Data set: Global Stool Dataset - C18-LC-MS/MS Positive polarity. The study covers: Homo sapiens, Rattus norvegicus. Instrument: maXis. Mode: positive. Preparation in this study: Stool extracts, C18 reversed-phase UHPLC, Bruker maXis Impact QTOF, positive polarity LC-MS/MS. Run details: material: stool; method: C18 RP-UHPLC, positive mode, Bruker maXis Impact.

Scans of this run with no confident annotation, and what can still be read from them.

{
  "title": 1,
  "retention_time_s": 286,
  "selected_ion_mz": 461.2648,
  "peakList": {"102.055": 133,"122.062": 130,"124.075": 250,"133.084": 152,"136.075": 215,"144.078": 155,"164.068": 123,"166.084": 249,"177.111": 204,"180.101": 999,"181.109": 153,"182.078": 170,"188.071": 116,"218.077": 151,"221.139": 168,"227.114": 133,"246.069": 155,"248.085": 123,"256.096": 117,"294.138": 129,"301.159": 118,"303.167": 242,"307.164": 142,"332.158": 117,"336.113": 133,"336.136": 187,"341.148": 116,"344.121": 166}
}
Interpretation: Best ion formula, uncertain: C25H37N2O6+.
Peak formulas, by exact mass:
102.055: C4H8NO2+
124.075: C7H10NO+
136.075: C8H10NO+
181.109: C10H15NO2+•
188.071: C11H10NO2+
227.114: C11H17NO4+•
256.096: C15H14NO3+
301.159: C22H21O+
307.164: C16H23N2O4+

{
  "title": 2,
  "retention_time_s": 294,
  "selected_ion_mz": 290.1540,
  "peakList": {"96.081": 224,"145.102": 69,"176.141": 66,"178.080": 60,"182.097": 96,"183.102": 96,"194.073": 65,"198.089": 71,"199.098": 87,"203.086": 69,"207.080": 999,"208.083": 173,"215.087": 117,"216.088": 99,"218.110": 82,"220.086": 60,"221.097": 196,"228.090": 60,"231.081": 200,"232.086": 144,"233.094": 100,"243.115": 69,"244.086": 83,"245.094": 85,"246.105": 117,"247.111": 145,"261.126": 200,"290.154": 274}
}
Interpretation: Best ion formula, uncertain: C20H20NO+.
Candidates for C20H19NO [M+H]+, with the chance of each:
0.21 c1ccc2c(c1)C(=C1CCNCC1)c1ccccc1C1OC21
0.06 2-(6-propyldibenzofuran-4-yl)-1,2-dihydropyridine, CCCc1cccc2c1oc1c(C3C=CC=CN3)cccc12
0.05 C=C(C=CC=CNC)c1c(C)ccc2c1oc1ccccc12
0.68 none of these
Peak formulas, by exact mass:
96.081: C6H10N+
207.080: C15H11O+
231.081: C17H11O+
243.115: C19H15+
247.111: C18H15O+
261.126: C19H17O+
290.154: C20H20NO+ (precursor)

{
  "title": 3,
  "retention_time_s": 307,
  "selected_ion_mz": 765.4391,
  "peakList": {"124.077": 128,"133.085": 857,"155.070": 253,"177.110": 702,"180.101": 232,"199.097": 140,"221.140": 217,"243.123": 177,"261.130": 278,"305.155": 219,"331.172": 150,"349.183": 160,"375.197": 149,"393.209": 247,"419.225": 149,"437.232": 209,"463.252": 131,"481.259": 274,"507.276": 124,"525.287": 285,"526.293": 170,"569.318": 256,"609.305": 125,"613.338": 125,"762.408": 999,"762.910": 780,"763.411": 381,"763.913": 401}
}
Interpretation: Small ions: 155.070 C8H11O3+, 133.085 C6H13O3+. No confident formula. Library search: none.

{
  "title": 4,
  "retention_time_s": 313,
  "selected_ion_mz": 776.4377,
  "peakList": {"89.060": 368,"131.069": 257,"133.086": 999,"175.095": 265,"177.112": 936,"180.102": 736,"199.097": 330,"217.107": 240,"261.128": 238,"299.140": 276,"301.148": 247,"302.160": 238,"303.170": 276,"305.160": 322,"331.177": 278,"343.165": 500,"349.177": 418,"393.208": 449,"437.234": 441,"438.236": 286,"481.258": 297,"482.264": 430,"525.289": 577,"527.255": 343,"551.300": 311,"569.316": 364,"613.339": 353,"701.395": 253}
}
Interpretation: Small ions: 133.086 C6H13O3+, 89.060 C4H9O2+. No confident formula. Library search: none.

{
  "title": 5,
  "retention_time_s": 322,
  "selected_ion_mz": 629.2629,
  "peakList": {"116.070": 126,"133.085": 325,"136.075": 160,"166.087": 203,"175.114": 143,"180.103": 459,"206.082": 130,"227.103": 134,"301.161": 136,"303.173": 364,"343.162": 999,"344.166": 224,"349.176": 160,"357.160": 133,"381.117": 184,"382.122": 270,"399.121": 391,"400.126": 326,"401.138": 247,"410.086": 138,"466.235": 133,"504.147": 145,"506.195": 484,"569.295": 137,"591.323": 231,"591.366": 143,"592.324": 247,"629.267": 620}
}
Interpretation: Small ions: 136.075 C8H10NO+, 116.070 C5H10NO2+. No confident formula. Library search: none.

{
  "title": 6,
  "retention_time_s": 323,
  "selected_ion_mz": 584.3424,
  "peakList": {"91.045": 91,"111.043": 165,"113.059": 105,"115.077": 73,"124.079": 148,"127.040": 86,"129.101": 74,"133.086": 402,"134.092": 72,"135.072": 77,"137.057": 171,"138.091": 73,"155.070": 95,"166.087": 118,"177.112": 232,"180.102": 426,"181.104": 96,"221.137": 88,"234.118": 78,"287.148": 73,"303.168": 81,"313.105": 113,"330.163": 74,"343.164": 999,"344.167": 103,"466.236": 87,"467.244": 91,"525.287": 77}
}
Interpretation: Small ions: 155.070 C8H11O3+, 138.091 C8H12NO+, 133.086 C6H13O3+, 113.059 C6H9O2+. No confident formula. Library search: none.

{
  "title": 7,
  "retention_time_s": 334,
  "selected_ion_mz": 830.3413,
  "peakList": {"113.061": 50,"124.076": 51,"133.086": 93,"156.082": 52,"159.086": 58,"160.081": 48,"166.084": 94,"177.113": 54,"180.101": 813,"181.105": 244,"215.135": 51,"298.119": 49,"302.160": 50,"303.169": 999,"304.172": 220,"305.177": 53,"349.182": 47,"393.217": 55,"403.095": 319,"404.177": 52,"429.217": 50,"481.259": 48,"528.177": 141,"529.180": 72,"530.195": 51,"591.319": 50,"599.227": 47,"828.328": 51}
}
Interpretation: Small ions: 133.086 C6H13O3+, 124.076 C7H10NO+. No confident formula. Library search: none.

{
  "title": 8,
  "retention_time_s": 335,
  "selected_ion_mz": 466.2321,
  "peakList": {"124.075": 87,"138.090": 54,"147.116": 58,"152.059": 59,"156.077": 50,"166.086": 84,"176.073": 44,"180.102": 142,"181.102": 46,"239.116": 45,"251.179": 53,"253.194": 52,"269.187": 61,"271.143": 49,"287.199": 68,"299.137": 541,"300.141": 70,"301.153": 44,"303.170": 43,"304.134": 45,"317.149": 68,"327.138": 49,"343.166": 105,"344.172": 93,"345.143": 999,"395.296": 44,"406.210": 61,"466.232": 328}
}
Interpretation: Small ions: 166.086 C9H12NO2+, 147.116 C11H15+. No confident formula. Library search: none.

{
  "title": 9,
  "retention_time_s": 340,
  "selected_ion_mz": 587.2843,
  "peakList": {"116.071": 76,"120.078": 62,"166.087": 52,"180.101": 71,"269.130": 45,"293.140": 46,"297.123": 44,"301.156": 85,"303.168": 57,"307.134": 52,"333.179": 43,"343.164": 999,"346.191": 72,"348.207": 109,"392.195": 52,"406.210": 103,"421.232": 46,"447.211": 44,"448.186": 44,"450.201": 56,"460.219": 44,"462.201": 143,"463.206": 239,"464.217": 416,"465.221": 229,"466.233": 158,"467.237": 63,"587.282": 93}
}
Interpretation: Likely formula C33H38N4O6 ([M+H]+, ion C33H39N4O6+). Likely class: Tetrapyrroles and derivatives.
Candidates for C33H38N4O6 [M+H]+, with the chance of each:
0.45 C=CC1=C(C)C(Cc2[nH]c(C=c3[nH]c(=CC4=NC(=O)C(C)C4=CC)c(C)c3CCC(=O)O)c(CCC(=O)O)c2C)NC1=O
0.55 none of these
Peak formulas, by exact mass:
116.071: C5H10NO2+
293.140: C17H17N4O+
297.123: C17H17N2O3+
333.179: C18H25N2O4+
343.164: C19H23N2O4+
346.191: C22H24N3O+
348.207: C22H26N3O+
392.195: C23H26N3O3+
406.210: C24H28N3O3+
421.232: C22H33N2O6+
448.186: C25H26N3O5+
450.201: C25H28N3O5+
462.201: C26H28N3O5+
464.217: C26H30N3O5+
466.233: C26H32N3O5+
587.282: C33H39N4O6+ (precursor)

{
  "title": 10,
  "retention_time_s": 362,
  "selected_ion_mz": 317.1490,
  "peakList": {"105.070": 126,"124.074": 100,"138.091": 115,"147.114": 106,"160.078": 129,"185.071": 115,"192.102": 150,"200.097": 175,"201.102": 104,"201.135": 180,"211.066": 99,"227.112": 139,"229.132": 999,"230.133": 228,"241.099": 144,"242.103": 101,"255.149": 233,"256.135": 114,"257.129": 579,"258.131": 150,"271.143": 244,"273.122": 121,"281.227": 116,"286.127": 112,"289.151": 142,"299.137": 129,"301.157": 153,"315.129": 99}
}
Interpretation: Likely formula C17H20N2O4 ([M+H]+, ion C17H21N2O4+).

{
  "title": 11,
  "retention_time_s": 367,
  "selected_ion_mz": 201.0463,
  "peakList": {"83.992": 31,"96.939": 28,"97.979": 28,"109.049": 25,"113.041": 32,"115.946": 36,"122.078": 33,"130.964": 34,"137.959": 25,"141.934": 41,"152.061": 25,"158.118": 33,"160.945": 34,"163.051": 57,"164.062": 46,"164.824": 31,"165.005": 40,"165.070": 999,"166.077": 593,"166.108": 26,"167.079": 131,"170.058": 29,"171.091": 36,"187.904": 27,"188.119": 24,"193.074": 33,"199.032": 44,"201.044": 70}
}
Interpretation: Best ion formula, uncertain: C13H10Cl+. This spectrum alone may not be enough to confirm it.
Candidates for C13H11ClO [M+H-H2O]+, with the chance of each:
0.29 4-Chlorobenzhydrol, OC(c1ccccc1)c1ccc(Cl)cc1
0.16 (2-chlorophenyl)(phenyl)methanol, OC(c1ccccc1)c1ccccc1Cl
0.55 none of these
Peak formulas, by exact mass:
165.070: C13H9+
166.077: C13H10+•
201.044: C13H10Cl+ (precursor)

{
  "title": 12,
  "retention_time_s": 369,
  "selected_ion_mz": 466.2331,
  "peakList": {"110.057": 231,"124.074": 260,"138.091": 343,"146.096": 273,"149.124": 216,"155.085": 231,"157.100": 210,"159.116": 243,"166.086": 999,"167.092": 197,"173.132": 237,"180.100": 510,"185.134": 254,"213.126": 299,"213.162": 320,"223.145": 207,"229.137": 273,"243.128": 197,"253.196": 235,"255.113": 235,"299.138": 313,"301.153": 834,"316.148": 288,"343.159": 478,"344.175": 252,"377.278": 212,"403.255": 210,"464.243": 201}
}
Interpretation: Best ion formula, uncertain: C26H32N3O5+.
Candidates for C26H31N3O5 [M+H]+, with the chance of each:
0.08 COC(=O)C(Cc1ccccc1)NC(=O)C(Cc1c[nH]c2ccccc12)NC(=O)OC(C)(C)C
0.06 Cc1cc(C(C(=O)N2CC(O)CC2C(=O)CCc2ccc(-c3ocnc3C)cc2)C(C)C)on1
0.86 none of these
Peak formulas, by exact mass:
138.091: C8H12NO+
146.096: C10H12N+
155.085: C12H11+
157.100: C12H13+
159.116: C12H15+
166.086: C9H12NO2+
173.132: C13H17+
213.126: C13H15N3+•
255.113: C15H15N2O2+
299.138: C17H19N2O3+
301.153: C17H21N2O3+
344.175: C22H22N3O+

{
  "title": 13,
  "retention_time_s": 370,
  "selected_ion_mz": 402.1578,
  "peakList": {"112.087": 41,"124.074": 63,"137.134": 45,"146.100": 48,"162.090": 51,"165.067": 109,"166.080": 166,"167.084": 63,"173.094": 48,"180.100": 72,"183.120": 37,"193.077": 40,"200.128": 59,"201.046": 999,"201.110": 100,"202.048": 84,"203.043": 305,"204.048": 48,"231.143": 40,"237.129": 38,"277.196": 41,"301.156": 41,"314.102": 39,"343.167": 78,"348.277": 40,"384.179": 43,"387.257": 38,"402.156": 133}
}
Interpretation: Likely formula C21H24ClN3O3 ([M+H]+, ion C21H25ClN3O3+).
Candidates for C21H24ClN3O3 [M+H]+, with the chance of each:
0.18 O=C(O)CNC(=O)CN1CCN(C(c2ccccc2)c2ccc(Cl)cc2)CC1 (in silico)
0.82 none of these
Peak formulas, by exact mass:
112.087: C5H10N3+
165.067: C7H14ClO2+
193.077: C12H14Cl+
200.128: C10H18NO3+
201.046: C13H10Cl+
402.156: C21H25ClN3O3+ (precursor)

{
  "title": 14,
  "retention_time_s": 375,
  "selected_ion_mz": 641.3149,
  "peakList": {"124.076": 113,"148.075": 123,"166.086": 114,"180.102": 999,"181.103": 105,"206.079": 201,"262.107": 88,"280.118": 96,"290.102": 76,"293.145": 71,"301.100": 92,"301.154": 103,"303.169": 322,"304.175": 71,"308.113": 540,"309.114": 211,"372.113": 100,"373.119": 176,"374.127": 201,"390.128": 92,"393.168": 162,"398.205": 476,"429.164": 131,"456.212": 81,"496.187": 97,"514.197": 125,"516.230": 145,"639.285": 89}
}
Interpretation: Small ions: 166.086 C9H12NO2+, 124.076 C7H10NO+. No confident formula. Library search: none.

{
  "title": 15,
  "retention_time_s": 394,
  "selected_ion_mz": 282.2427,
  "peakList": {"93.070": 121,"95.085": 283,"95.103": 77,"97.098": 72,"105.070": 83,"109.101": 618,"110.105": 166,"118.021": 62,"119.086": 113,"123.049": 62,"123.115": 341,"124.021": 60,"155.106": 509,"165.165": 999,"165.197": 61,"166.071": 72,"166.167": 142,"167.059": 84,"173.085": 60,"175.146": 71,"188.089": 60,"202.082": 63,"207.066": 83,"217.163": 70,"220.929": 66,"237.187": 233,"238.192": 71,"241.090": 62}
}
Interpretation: The ion is C17H32NO2+.

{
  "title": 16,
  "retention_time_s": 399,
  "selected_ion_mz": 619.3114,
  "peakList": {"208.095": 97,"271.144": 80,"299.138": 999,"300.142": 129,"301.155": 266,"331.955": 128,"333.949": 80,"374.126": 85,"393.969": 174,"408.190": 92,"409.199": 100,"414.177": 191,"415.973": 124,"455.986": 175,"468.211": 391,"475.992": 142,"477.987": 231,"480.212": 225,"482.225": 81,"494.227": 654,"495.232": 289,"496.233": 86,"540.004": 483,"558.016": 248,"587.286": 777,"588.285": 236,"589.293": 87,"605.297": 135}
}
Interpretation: Precursor loses CH4O to 587.286. No confident formula. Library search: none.

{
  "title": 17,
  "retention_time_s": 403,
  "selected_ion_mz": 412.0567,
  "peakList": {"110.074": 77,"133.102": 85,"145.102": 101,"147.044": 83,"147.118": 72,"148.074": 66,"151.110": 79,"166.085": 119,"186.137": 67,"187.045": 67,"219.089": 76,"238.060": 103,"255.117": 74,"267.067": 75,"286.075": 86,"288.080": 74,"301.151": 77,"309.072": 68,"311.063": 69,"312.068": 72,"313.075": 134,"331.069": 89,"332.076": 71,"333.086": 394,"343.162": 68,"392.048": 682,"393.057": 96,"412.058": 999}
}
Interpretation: Likely formula C17H12F3N3O4S ([M+H]+, ion C17H13F3N3O4S+).

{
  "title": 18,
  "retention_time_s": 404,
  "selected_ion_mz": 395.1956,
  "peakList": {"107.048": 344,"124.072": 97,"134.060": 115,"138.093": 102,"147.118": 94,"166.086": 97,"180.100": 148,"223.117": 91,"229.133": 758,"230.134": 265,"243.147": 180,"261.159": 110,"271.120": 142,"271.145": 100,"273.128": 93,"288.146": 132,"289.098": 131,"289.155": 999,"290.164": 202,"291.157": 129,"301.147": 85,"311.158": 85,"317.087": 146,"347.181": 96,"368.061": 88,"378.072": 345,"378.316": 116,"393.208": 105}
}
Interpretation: Likely formula C23H26N2O4 ([M+H]+, ion C23H27N2O4+).

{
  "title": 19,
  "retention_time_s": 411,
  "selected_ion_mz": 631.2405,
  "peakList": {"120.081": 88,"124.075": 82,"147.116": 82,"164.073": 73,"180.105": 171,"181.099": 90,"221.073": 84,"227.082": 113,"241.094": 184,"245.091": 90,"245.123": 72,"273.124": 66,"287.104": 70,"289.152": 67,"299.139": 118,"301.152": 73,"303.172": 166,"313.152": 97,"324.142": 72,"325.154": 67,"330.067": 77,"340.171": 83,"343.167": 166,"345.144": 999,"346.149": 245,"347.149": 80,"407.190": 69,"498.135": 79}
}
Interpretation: Small ions: 147.116 C11H15+, 124.075 C7H10NO+. No confident formula. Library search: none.
